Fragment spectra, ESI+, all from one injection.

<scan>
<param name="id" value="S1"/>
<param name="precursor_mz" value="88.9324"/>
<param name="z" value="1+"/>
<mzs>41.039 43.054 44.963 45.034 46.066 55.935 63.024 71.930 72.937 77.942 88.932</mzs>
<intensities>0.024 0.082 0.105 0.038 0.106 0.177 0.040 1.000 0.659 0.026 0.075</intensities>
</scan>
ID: Reads as inorganic or metal-containing ion.

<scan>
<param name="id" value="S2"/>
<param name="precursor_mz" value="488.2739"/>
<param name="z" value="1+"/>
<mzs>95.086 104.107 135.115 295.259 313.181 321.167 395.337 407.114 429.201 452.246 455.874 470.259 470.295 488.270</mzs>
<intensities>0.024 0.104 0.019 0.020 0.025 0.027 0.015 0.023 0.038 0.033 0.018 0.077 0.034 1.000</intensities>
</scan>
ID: Low-mass fragments fit 104.107 C5H14NO+, 95.086 C7H11+. Possible markers: 104.107 (choline). No confident formula. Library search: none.

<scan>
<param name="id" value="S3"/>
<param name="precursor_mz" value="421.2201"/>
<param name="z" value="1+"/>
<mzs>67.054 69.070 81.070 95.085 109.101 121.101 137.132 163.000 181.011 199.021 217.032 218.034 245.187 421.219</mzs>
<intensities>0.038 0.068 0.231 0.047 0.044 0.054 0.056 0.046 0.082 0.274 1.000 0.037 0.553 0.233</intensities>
<annotation>"" "C5H9+" "C6H9+" "C7H11+" "C8H13+" "C9H13+" "C10H17+" "C6H4NaO4+" "C6H6NaO5+" "C6H8NaO6+" "C6H10NaO7+" "" "C15H26NaO+" "precursor"</annotation>
</scan>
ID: [M+Na]+ of C21H34O7; a weak lead is CC(C)=CCCC(C)=CCCC(C)=CCOC1OC(C(=O)O)C(O)C(O)C1O or something close to it.
Structure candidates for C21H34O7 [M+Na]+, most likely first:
CC(C)=CCCC(C)=CCCC(C)=CCOC1OC(C(=O)O)C(O)C(O)C1O: 0.56
other: 0.44

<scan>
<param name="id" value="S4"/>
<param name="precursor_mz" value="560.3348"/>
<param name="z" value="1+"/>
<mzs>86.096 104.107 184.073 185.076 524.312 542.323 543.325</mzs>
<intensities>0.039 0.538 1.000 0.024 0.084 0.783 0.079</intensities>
<annotation>"" "C5H14NO+" "C5H15NO4P+" "" "C28H47NO6P+ loss of 2 H2O" "C28H49NO7P+ loss of H2O" ""</annotation>
</scan>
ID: Probably LPC 20:4;O, C28H50NO8P, as [M+H]+.

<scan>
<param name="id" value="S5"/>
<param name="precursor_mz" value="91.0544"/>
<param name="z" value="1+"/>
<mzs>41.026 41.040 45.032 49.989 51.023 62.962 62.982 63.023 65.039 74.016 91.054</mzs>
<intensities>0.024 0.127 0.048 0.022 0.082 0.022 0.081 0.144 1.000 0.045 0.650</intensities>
<annotation>"" "" "" "" "C4H3+ loss of C3H4" "" "" "C5H3+ loss of C2H4" "C5H5+ loss of C2H2" "" "precursor"</annotation>
</scan>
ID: Tentative composition C7H7+. This spectrum alone may not be enough to confirm it.

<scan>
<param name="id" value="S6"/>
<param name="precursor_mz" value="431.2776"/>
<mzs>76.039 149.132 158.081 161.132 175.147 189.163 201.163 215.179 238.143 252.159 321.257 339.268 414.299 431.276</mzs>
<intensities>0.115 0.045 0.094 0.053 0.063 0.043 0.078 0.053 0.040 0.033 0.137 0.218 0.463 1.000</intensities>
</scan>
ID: Low-mass fragments fit 161.132 C12H17+, 158.081 C7H12NO3+, 149.132 C11H17+, 76.039 C2H6NO2+. No confident formula. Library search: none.

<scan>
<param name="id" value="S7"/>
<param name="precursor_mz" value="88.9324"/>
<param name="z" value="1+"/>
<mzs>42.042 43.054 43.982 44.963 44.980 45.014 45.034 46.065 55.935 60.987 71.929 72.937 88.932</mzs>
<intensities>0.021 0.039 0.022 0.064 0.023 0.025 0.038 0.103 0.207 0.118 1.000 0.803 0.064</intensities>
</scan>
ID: Reads as inorganic or metal-containing ion.

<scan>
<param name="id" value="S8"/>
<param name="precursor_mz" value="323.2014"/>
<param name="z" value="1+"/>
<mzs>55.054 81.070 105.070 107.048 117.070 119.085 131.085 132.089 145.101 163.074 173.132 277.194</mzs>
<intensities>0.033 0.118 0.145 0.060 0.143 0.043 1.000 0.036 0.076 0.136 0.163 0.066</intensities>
<annotation>"" "C6H9+" "C8H9+" "C7H7O+" "C9H9+" "C9H11+" "C10H11+" "" "C11H13+" "C10H11O2+" "C13H17+" "C21H25+ loss of CH2O2"</annotation>
</scan>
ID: C22H27O2+; most likely C22H26O2 as [M+H]+. No structure assigned.

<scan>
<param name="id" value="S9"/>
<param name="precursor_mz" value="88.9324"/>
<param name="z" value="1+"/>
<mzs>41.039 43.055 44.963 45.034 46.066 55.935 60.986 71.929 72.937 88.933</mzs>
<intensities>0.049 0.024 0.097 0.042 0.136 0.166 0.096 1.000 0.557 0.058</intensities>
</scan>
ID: Reads as inorganic or metal-containing ion.

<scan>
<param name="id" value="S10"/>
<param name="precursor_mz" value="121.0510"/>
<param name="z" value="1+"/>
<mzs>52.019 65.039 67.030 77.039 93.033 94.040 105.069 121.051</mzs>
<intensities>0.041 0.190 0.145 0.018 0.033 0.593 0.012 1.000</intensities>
<annotation>"C3H2N+ loss of C2H3N3" "" "C3H3N2+ loss of C2H2N2" "" "" "C4H4N3+ loss of HCN" "" "precursor"</annotation>
</scan>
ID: [M+H]+ of C5H4N4, probably Purine, c1ncc2nc[nH]c2n1.
Structure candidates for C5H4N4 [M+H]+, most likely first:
Purine, c1ncc2nc[nH]c2n1: 0.83
other: 0.17

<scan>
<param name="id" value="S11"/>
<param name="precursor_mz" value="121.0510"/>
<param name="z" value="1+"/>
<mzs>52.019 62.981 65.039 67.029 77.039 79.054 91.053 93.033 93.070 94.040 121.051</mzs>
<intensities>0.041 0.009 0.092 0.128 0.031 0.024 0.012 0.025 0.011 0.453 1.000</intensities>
<annotation>"C3H2N+ loss of C2H3N3" "" "" "C3H3N2+ loss of C2H2N2" "" "" "" "" "" "C4H4N3+ loss of HCN" "precursor"</annotation>
</scan>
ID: [M+H]+ of C5H4N4, probably Purine, c1ncc2nc[nH]c2n1.
Structure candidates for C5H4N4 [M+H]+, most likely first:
Purine, c1ncc2nc[nH]c2n1: 0.84
other: 0.16

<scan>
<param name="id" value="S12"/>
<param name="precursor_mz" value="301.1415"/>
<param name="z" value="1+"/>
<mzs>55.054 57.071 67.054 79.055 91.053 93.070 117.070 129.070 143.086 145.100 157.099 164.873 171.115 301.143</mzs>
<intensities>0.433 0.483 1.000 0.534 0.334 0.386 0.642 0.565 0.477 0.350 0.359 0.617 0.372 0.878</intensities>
<annotation>"C4H7+" "C4H9+" "C5H7+" "C6H7+" "C7H7+" "C7H9+" "C9H9+" "C10H9+" "C11H11+" "" "" "" "" "precursor"</annotation>
</scan>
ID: Tentative composition C16H22NaO4+.

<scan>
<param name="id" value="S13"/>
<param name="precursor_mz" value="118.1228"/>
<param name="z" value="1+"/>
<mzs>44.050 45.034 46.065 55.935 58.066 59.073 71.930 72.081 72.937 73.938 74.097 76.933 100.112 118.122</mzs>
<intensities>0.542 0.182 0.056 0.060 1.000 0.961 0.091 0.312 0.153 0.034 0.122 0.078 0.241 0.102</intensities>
<annotation>"C2H6N+ loss of C4H10O" "C2H5O+ loss of C4H11N" "C2H8N+ loss of C4H8O" "" "C3H8N+ loss of C3H8O" "" "" "C4H10N+ loss of C2H6O" "" "" "C4H12N+ loss of C2H4O" "" "C6H14N+ loss of H2O" "precursor"</annotation>
</scan>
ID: [M+H]+ of C6H15NO, probably N,N-Diethylethanolamine, CCN(CC)CCO. Likely class: Organonitrogen compounds.
Structure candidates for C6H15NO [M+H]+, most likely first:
N,N-Diethylethanolamine, CCN(CC)CCO: 0.79
other: 0.21

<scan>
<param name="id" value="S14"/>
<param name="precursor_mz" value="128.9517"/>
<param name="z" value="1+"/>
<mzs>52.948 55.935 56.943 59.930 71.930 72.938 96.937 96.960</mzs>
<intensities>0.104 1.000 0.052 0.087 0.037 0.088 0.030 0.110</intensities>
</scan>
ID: Reads as inorganic or metal-containing ion.

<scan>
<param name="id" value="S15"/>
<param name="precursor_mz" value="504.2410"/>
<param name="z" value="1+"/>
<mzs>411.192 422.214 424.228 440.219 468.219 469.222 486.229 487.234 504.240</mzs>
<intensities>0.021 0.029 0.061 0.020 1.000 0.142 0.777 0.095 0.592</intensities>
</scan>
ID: Losses from the precursor: H2O to 486.229, 2 H2O to 468.219. No confident formula. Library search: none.

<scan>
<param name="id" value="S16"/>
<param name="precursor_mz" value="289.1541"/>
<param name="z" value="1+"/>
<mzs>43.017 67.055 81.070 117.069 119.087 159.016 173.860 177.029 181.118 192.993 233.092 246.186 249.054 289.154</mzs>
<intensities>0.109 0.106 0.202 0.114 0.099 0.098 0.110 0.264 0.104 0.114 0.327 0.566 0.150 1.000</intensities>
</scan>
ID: Losses from the precursor: C4H8 to 233.092. Low-mass fragments fit 67.055 C5H7+, 43.017 C2H3O+. No confident formula. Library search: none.

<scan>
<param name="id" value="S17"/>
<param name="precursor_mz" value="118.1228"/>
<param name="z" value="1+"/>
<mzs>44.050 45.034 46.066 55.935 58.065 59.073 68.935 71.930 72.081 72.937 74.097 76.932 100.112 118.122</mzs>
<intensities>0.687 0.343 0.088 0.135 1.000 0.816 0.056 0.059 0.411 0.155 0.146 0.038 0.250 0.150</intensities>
<annotation>"C2H6N+ loss of C4H10O" "C2H5O+ loss of C4H11N" "C2H8N+ loss of C4H8O" "" "C3H8N+ loss of C3H8O" "" "" "" "C4H10N+ loss of C2H6O" "" "C4H12N+ loss of C2H4O" "" "C6H14N+ loss of H2O" "precursor"</annotation>
</scan>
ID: [M+H]+ of C6H15NO, probably N,N-Diethylethanolamine, CCN(CC)CCO. Likely class: Organonitrogen compounds.
Structure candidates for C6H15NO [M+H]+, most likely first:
N,N-Diethylethanolamine, CCN(CC)CCO: 0.79
other: 0.21

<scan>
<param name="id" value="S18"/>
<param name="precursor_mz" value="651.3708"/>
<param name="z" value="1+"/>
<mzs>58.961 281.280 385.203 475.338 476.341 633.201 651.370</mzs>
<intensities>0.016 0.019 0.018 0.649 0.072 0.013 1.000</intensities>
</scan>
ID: Ion formula C33H56NaO11+; adduct and structure open. This ion alone may not settle the call.

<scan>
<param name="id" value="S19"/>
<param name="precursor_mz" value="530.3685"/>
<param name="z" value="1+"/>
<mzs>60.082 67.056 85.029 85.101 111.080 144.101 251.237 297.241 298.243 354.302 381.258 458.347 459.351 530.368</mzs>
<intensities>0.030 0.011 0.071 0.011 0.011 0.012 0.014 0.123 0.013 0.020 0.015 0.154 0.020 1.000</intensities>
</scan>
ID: Low-mass fragments fit 85.101 C6H13+, 85.029 C4H5O2+. Possible markers: 85.029 (the acylcarnitine marker). No confident formula. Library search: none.

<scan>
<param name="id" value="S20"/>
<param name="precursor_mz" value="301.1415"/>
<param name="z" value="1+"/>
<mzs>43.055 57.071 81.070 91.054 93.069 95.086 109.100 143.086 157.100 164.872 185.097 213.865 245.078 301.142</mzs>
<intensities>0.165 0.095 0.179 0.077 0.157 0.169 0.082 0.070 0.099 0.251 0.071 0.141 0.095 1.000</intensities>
<annotation>"C3H7+" "C4H9+" "C6H9+" "C7H7+" "" "C7H11+" "C8H13+" "" "C12H13+" "" "C13H13O+" "" "C12H14NaO4+ loss of C4H8" "precursor"</annotation>
</scan>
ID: Tentative composition C16H22NaO4+.

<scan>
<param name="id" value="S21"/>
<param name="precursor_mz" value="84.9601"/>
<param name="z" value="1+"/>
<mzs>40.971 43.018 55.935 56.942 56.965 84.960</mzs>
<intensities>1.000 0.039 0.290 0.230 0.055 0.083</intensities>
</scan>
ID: Reads as inorganic or metal-containing ion.

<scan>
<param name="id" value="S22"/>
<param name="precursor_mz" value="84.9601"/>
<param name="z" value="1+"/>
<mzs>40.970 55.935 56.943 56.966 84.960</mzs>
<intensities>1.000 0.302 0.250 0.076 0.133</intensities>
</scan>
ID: Reads as inorganic or metal-containing ion.

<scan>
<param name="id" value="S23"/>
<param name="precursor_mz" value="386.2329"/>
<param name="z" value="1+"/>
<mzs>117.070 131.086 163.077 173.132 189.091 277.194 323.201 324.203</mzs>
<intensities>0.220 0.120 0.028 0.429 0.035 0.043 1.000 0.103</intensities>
<annotation>"C9H9+" "C10H11+" "" "C13H17+" "" "" "C22H27O2+ loss of CH5NO2" ""</annotation>
</scan>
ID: Tentatively CC(C(=O)O)c1ccc(CCCCCc2ccc(C(C)C(=O)O)cc2)cc1 (C23H28O4, [M+NH4]+).
Structure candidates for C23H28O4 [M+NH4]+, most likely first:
CC(C(=O)O)c1ccc(CCCCCc2ccc(C(C)C(=O)O)cc2)cc1: 0.54
2-[4-[7-[4-(carboxymethyl)phenyl]heptyl]phenyl]acetic acid, O=C(O)Cc1ccc(CCCCCCCc2ccc(CC(=O)O)cc2)cc1: 0.09
CC(C(=O)O)c1ccc(CC(C)(C)Cc2ccc(C(C)C(=O)O)cc2)cc1: 0.05
other: 0.32

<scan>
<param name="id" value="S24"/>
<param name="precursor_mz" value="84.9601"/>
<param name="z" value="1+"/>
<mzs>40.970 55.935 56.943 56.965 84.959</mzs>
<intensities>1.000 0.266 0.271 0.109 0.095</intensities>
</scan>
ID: Reads as inorganic or metal-containing ion.

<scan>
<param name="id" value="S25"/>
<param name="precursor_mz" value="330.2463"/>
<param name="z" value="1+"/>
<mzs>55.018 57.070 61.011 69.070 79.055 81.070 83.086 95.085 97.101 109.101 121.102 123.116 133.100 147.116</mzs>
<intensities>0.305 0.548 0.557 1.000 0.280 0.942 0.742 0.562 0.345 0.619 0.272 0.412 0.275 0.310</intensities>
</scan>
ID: Tentative formulas, best first: C18H36NO2S+ (56% of fragment height). Top candidate: [M+H]+ of C18H35NO2S. If C18H36NO2S+: fragment formulas: 147.116 C11H15+, 123.116 C9H15+, 121.102 C9H13+, 109.101 C8H13+, 97.101 C7H13+, 95.085 C7H11+, 83.086 C6H11+, 81.070 C6H9+, 69.070 C5H9+, 61.011 C2H5S+, 57.070 C4H9+, 55.018 C3H3O+. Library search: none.

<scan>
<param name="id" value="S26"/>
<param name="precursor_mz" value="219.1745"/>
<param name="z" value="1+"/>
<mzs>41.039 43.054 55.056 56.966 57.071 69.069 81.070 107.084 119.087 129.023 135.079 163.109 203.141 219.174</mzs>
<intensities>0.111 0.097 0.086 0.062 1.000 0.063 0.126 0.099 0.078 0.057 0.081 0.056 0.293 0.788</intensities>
<annotation>"C3H5+" "C3H7+" "" "" "C4H9+" "" "C6H9+" "" "" "" "" "" "" "precursor"</annotation>
</scan>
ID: Tentative composition C15H23O+. This spectrum alone may not be enough to confirm it.
Structure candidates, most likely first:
C=C1C=C(C(C)(C)C)C(=O)C(C(C)(C)C)=C1 as [M+H]+: 0.12
3,5-Di-tert-butyl-4-hydroxybenzyl alcohol, CC(C)(C)c1cc(CO)cc(C(C)(C)C)c1O as [M+H-H2O]+: 0.08
3,5-Di-tert-butylbenzaldehyde, CC(C)(C)c1cc(C=O)cc(C(C)(C)C)c1 as [M+H]+: 0.06
other: 0.74

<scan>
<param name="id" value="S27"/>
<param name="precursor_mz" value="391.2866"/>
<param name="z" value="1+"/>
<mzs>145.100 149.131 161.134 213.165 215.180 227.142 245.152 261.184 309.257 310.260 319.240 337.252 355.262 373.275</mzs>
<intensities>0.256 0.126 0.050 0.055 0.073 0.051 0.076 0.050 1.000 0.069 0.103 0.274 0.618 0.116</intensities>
<annotation>"C11H13+" "C11H17+" "" "" "C16H23+" "" "" "C17H25O2+" "C23H33+ loss of CH6O4" "" "" "C24H33O+ loss of 3 H2O" "" ""</annotation>
</scan>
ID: Tentatively 12-Ketolithocholic acid, CC(CCC(=O)O)C1CCC2C3CCC4CC(O)CCC4(C)C3CC(=O)C12C (C24H38O4, [M+H]+). Likely class: Steroids and steroid derivatives.
Structure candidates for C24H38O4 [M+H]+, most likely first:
12-Ketolithocholic acid, CC(CCC(=O)O)C1CCC2C3CCC4CC(O)CCC4(C)C3CC(=O)C12C: 0.58
CC(CCC(=O)O)C1CCC2C3CCC4CCCCC4(C)C3C(=O)C(O)C12C: 0.07
3beta-Hydroxy-11-oxo-5beta-cholan-24-oic Acid, CC(CCC(=O)O)C1CCC2C3CCC4CC(O)CCC4(C)C3C(=O)CC12C: 0.04
3a,7k-chenodeoxy-cholic-acid, CC(CCC(=O)O)C1CCC2C3C(=O)CC4CC(O)CCC4(C)C3CCC12C: 0.04
7beta-Hydroxy-12-oxo-5beta-cholan-24-oic Acid, CC(CCC(=O)O)C1CCC2C3C(O)CC4CCCCC4(C)C3CC(=O)C12C: 0.04
other: 0.23

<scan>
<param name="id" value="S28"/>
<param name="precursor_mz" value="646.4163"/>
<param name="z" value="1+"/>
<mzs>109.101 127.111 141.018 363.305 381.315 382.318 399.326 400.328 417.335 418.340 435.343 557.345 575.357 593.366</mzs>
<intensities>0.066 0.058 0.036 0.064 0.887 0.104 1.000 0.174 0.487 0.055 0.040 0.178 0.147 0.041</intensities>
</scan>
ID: C33H60NO11+; most likely C33H56O11 as [M+NH4]+. No structure assigned.

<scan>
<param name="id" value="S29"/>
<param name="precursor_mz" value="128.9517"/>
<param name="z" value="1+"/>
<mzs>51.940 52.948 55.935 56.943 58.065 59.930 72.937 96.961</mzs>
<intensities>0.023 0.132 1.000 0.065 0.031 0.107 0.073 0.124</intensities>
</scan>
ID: Reads as inorganic or metal-containing ion.

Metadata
Source: Homo sapiens
Acquired on: 6545 Q-TOF LC/MS
Run details: dose: 50 uL injection
Study: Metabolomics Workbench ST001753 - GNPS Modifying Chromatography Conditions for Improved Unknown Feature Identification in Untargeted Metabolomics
Tags: GNPS
